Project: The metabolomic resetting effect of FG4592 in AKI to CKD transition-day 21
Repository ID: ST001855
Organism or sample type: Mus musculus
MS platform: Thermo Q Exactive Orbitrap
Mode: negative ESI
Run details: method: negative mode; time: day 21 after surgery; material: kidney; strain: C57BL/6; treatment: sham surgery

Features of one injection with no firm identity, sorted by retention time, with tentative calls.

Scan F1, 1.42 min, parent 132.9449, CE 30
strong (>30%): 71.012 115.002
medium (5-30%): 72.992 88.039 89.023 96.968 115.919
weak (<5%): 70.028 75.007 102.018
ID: No annotation. The spectrum may be mixed.

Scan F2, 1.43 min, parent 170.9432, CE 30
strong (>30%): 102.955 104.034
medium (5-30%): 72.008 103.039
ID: Unknown. The spectrum may be mixed.

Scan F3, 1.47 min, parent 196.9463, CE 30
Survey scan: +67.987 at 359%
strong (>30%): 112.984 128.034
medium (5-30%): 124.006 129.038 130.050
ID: Reads as salt cluster ion (C3H3O6NaK-). A better scan would help confirm this. (p = 0.95)

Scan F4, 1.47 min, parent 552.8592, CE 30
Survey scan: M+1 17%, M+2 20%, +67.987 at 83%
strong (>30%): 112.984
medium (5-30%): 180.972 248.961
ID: Reads as inorganic or metal-containing ion. (p = 0.80)

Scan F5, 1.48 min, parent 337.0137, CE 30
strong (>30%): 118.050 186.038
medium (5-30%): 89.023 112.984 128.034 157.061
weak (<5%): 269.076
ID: Low-mass fragments fit 118.050 C4H8NO3-, 89.023 C3H5O3-.

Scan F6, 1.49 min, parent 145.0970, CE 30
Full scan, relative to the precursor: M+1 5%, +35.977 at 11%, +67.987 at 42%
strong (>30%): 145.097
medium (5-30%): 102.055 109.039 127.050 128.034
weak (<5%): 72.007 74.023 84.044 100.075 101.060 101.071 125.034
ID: Likely formula C6H14N2O2 ([M-H]-, ion C6H13N2O2-).

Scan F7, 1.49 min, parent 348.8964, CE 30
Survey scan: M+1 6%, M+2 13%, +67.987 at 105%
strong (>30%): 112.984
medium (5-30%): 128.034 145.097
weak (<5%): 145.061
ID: Reads as salt cluster ion (C5H3O8F3NaK2-). (p = 0.91)

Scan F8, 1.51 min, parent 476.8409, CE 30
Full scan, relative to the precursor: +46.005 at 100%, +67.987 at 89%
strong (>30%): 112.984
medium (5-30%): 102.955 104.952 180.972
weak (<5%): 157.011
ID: Reads as inorganic or metal-containing ion. (p = 0.65)

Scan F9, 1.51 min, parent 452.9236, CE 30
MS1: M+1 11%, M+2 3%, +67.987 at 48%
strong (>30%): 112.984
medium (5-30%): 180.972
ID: Reads as inorganic or metal-containing ion. (p = 0.80)

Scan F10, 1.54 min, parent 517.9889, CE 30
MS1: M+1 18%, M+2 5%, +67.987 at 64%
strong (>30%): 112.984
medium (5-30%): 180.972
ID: Reads as inorganic or metal-containing ion. (p = 0.65)

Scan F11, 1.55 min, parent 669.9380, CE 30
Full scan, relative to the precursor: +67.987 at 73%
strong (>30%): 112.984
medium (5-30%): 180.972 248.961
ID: Reads as inorganic or metal-containing ion. (p = 0.65)

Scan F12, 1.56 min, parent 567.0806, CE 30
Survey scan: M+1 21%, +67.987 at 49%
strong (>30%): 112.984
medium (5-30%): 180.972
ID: Reads as inorganic or metal-containing ion. (p = 0.65)

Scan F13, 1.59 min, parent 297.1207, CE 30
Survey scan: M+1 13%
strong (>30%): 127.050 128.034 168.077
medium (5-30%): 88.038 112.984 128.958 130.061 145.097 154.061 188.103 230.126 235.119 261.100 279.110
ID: Losses from the precursor: H2O to 279.110, 2 H2O to 261.100, C5H7NO3 to 168.077. Low-mass fragments fit 128.034 C5H6NO3-, 88.038 C3H6NO2-.

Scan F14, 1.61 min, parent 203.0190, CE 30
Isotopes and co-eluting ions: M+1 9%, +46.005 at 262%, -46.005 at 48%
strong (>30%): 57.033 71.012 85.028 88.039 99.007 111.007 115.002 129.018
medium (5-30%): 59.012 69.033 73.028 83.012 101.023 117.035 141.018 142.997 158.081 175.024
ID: Ion formula probably C7H7O7-. (p = 0.80).
Peak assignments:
  175.024 C6H7O6-
  142.997 C5H3O5-
  141.018 C6H5O4-
  129.018 C5H5O4-
  115.002 C4H3O4-
  111.007 C5H3O3-
  101.023 C4H5O3-
  99.007 C4H3O3-
  85.028 C4H5O2-
  83.012 C4H3O2-
  73.028 C3H5O2-
  71.012 C3H3O2-
  69.033 C4H5O-
  59.012 C2H3O2-
  57.033 C3H5O-

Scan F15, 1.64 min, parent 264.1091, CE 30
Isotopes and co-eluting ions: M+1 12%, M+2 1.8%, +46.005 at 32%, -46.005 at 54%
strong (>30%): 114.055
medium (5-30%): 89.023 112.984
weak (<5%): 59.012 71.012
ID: Ion formula probably C10H18NO7-. This ion alone may not settle the call. (p = 0.69).
Peak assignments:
  114.055 C5H8NO2-
  89.023 C3H5O3-
  71.012 C3H3O2-
  59.012 C2H3O2-

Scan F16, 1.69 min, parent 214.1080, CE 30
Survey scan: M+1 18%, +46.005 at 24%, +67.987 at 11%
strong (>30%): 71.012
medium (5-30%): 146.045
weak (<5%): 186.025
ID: Ion formula probably C10H16NO4-. (p = 0.72).
Peak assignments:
  146.045 C5H8NO4-
  71.012 C3H3O2-

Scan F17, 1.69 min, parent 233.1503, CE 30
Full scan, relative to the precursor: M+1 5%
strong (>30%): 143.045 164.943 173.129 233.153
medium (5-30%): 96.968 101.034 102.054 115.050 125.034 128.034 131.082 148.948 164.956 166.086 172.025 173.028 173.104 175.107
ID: Losses from the precursor: C2H4O2 to 173.129. Low-mass fragments fit 102.054 C4H8NO2-.

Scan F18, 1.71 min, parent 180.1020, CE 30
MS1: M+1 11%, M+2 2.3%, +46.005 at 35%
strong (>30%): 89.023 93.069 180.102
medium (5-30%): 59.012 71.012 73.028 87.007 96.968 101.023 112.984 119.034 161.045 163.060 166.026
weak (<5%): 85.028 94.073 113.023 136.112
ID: Low-mass fragments fit 136.112 C9H14N-, 73.028 C3H5O2-, 71.012 C3H3O2-, 59.012 C2H3O2-.

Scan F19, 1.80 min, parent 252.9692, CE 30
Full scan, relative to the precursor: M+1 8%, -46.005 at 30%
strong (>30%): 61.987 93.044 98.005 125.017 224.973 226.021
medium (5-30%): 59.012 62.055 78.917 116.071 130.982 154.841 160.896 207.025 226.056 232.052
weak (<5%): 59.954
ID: Losses from the precursor: CO to 224.973.

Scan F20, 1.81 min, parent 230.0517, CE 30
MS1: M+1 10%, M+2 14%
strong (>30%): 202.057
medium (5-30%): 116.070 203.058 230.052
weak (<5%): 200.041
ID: Ion formula probably C9H9N3NaO3-. This ion alone may not settle the call. (p = 0.65).
Peak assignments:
  230.052 precursor
  202.057 C8H9N3NaO2-
  200.041 C8H7N3NaO2-

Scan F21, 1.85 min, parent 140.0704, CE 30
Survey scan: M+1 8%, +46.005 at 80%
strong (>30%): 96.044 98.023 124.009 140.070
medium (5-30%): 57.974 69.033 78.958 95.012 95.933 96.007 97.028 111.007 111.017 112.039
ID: Ion formula probably C7H10NO2-. May be an in-source fragment. (p = 0.77).
Peak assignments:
  140.070 precursor
  112.039 C5H6NO2-
  98.023 C4H4NO2-
  97.028 C5H5O2-
  96.044 C5H6NO-
  96.007 C4H2NO2-
  95.012 C5H3O2-
  69.033 C4H5O-

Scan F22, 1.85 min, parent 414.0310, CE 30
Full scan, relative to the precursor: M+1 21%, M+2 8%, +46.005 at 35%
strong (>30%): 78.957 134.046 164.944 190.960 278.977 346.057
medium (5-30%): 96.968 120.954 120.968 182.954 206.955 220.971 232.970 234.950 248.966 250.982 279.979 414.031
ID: Reads as inorganic or metal-containing ion. (p = 0.65)

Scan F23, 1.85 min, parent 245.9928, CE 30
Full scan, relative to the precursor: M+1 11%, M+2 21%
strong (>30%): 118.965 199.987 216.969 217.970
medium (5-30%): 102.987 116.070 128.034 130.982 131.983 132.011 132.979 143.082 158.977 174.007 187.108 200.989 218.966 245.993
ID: Losses from the precursor: CH2O2 to 199.987.

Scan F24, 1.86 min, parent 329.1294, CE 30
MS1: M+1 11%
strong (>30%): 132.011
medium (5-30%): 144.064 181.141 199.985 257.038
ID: Ion formula probably C12H22N2NaO7-. This ion alone may not settle the call. Much of the strong signal is not assigned to this ion.

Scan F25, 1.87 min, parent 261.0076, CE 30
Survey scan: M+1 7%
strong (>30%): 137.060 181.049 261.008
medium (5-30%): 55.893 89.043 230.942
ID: Losses from the precursor: SO3 to 181.049. Tentative formulas, best first: C9H9O7S- 0.25.
